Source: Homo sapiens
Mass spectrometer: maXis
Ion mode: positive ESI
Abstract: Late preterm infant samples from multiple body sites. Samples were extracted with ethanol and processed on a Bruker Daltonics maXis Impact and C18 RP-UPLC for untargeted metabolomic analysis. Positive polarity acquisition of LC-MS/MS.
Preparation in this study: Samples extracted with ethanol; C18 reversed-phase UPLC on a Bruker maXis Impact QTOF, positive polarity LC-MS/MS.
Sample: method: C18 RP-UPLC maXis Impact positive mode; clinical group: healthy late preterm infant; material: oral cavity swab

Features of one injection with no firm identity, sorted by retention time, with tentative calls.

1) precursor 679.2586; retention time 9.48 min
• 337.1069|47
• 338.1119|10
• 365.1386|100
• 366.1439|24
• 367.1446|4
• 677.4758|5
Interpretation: Tentative formulas, best first: C33H43O15+ (score 0.37, explains 93%); C31H44NaO15+ (score 0.10, explains 93%).

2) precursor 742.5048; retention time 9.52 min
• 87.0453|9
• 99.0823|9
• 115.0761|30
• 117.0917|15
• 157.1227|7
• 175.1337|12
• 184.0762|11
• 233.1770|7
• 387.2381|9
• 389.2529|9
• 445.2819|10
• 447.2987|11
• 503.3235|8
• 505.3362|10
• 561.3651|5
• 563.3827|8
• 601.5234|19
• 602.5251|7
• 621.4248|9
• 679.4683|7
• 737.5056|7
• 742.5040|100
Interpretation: By mass alone: 99.0823 C6H11O+, 87.0453 C4H7O2+. Tentative formulas, best first: C40H73NO9P+ (score 0.26, explains 96%).

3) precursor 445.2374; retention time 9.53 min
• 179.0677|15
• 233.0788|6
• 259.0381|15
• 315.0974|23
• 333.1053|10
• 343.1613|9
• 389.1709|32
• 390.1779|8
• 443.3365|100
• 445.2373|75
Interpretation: Tentative composition C20H39NaO7P+.

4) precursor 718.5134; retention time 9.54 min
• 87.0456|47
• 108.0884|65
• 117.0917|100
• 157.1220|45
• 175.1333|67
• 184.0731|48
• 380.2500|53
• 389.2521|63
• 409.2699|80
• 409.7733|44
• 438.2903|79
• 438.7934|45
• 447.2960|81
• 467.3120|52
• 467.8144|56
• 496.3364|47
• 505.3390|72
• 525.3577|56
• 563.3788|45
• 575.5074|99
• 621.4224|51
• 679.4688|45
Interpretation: Tentative composition C42H73NO6P+. Another ion of the same compound would help confirm this. Estimated probability 0.54.
Peak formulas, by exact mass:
- 87.0456 C4H7O2+
- 117.0917 C6H13O2+
- 157.1220 C9H17O2+
- 175.1333 C9H19O3+
- 184.0731 C5H15NO4P+
- 389.2521 C27H33O2+
- 621.4224 C36H62O6P+ (C6H11N lost)

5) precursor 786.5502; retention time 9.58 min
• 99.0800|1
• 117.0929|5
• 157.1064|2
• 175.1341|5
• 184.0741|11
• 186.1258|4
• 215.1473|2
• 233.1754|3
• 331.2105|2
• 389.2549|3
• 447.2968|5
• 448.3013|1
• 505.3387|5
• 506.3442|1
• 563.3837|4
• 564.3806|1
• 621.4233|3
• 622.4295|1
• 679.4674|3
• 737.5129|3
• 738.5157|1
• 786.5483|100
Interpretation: Tentative composition C44H78NNaO7P+. Another ion of the same compound would help confirm this. Estimated probability 0.68.
Peak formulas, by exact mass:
- 99.0800 C6H11O+
- 117.0929 C6H13O2+
- 175.1341 C9H19O3+
- 233.1754 C12H25O4+
- 786.5483 C44H78NNaO7P+ precursor

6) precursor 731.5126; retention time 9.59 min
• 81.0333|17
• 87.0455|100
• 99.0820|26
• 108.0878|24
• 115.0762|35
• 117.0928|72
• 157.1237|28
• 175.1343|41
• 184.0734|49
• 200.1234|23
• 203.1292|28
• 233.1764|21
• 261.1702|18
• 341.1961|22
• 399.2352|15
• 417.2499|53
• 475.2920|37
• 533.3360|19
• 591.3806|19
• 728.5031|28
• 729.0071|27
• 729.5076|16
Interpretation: By mass alone: 117.0928 C6H13O2+, 87.0455 C4H7O2+.

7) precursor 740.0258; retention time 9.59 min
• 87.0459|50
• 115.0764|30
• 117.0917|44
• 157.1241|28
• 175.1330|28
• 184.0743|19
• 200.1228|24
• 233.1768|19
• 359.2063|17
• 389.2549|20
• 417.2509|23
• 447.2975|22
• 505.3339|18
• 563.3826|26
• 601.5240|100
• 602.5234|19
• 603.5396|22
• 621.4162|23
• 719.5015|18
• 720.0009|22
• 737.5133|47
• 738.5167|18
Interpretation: By mass alone: 157.1241 C9H17O2+, 87.0459 C4H7O2+.

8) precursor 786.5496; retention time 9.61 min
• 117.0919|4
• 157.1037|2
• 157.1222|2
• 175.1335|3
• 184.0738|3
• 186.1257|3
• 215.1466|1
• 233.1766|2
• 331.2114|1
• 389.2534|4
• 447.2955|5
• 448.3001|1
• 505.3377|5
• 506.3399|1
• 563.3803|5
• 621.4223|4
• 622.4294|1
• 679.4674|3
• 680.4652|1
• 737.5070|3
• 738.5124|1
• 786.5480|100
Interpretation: Tentative composition C44H78NNaO7P+. Another ion of the same compound would help confirm this. Estimated probability 0.75.
Peak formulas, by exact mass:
- 117.0919 C6H13O2+
- 157.1222 C9H17O2+
- 175.1335 C9H19O3+
- 186.1257 C11H17NNa+
- 233.1766 C12H25O4+
- 786.5480 C44H78NNaO7P+ precursor
